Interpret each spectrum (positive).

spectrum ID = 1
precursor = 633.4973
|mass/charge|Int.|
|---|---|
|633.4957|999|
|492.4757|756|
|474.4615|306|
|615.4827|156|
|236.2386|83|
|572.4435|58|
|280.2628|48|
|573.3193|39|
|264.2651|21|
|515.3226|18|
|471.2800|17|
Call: Composition C34H70N2O6P+; not identified further. Retention 5.3 min.

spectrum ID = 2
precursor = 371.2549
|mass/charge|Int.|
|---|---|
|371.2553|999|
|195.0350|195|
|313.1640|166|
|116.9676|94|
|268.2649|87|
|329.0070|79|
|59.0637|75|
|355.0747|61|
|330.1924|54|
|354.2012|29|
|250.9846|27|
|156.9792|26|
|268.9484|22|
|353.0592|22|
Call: Composition C19H40KO4+; not identified further. Another ion of the same compound would help confirm this. Retention 2.4 min.

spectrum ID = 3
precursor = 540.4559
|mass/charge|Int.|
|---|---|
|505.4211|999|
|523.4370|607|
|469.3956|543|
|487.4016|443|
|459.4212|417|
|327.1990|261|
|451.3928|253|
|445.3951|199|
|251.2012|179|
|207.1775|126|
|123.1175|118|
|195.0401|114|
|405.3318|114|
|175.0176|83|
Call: Mass differences fit H2O + NH3 to 505.4211. Fragments with one fitting formula: 123.1175 C9H15+. No formula scored well. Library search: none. Retention 3.1 min.

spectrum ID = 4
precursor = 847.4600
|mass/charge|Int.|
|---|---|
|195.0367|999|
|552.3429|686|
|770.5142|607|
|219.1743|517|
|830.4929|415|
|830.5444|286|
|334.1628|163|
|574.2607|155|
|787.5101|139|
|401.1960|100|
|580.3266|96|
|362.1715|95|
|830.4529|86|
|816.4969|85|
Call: Best ion formula, uncertain: C46H74KNaO8P+. Another ion of the same compound would help confirm this. Retention 5.5 min.

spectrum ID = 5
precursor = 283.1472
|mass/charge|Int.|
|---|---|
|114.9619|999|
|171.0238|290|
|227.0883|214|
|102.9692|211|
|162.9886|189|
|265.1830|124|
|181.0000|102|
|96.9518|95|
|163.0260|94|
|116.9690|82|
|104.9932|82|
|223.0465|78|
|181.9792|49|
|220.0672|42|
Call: Best ion formula, uncertain: C12H28O3PS+. Retention 16.9 min.
Assigned peaks: 114.9619 H4O3PS+ | 171.0238 C4H12O3PS+ | 227.0883 C8H20O3PS+

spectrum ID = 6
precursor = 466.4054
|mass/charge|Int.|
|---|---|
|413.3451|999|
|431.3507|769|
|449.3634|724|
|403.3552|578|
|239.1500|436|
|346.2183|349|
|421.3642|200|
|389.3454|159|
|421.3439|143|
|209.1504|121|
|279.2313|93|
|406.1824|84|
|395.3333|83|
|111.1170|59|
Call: Fragments with one fitting formula: 111.1170 C8H15+. No formula scored well. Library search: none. Retention 2.3 min.

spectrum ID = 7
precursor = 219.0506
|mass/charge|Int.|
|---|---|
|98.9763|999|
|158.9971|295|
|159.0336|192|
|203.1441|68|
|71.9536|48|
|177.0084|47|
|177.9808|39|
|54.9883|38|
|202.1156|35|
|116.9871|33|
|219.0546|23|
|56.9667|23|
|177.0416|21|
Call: Reads as metal adduct ion. Retention 7.6 min.

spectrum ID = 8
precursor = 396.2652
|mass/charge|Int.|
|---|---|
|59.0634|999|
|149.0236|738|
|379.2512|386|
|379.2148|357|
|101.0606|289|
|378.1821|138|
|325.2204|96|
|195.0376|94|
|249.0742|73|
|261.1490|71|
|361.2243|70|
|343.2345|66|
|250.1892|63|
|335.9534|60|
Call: Fragments with one fitting formula: 101.0606 C5H9O2+. No formula scored well. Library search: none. Retention 13.0 min.

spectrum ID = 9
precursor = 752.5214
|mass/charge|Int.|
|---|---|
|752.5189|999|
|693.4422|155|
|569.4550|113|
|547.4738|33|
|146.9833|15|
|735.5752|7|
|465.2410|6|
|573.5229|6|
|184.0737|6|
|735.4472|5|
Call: Composition C40H76NNaO8P+; not identified further. Retention 5.7 min.

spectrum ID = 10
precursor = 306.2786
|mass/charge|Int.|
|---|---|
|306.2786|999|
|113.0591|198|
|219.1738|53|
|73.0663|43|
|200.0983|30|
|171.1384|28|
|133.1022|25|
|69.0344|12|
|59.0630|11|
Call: Best ion formula, uncertain: C20H36NO+. Retention 3.6 min.

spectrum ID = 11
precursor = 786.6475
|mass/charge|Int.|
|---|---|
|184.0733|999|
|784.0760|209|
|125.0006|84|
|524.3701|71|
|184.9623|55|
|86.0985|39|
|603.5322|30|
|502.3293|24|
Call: Best ion formula, uncertain: C44H89N3O6P+. Another ion of the same compound would help confirm this. Retention 7.1 min.
Assigned peaks: 125.0006 C2H6O4P+

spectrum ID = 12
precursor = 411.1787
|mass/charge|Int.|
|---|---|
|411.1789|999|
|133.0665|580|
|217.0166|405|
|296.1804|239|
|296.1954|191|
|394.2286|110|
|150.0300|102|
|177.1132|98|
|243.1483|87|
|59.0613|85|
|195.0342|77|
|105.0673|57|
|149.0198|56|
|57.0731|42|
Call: Fragments with one fitting formula: 150.0300 C6H4N3O2+, 59.0613 C2H7N2+. No formula scored well. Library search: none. Retention 2.2 min.

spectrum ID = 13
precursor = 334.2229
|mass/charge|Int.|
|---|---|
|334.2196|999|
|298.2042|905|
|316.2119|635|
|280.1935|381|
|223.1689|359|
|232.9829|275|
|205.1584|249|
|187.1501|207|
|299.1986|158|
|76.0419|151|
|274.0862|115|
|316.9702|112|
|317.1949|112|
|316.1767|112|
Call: Mass differences fit 2 H2O to 298.2042, 3 H2O to 280.1935. Candidate ion formulas, none certain: C16H32NO6+ (59% of fragment height). Assuming C16H32NO6+: main product ions: 316.2119 C16H30NO5+, 298.2042 C16H28NO4+, 280.1935 C16H26NO3+, 223.1689 C14H23O2+, 205.1584 C14H21O+, 187.1501 C14H19+. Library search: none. Retention 17.7 min.

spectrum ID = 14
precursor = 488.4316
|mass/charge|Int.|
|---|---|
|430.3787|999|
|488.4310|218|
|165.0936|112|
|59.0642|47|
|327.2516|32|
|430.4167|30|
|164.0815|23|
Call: No formula scored well. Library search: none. Retention 6.7 min.

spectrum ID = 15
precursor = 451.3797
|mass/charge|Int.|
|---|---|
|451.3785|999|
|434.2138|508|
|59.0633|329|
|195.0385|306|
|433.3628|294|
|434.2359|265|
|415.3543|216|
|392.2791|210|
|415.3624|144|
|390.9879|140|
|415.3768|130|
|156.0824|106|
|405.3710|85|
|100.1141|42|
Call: Mass differences fit 2 H2O to 415.3624. Fragments with one fitting formula: 156.0824 C11H10N+. No formula scored well. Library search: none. Retention 2.5 min.

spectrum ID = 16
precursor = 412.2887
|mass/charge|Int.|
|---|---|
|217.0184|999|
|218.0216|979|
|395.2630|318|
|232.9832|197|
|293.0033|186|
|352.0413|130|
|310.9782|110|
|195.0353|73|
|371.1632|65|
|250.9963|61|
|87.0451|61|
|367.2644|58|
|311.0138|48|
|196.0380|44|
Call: Mass differences fit NH3 to 395.2630. Fragments with one fitting formula: 87.0451 C4H7O2+. No formula scored well. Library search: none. Retention 16.6 min.

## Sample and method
Sample origin: Homo sapiens
Study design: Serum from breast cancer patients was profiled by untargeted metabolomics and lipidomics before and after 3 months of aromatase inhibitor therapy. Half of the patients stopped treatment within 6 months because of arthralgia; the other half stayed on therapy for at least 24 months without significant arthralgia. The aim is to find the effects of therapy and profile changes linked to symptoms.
Material: serum
Time: 3 months
Treatment: aromatase inhibitor therapy
Clinical group: no significant arthralgia, stayed on therapy
Method: positive mode
Data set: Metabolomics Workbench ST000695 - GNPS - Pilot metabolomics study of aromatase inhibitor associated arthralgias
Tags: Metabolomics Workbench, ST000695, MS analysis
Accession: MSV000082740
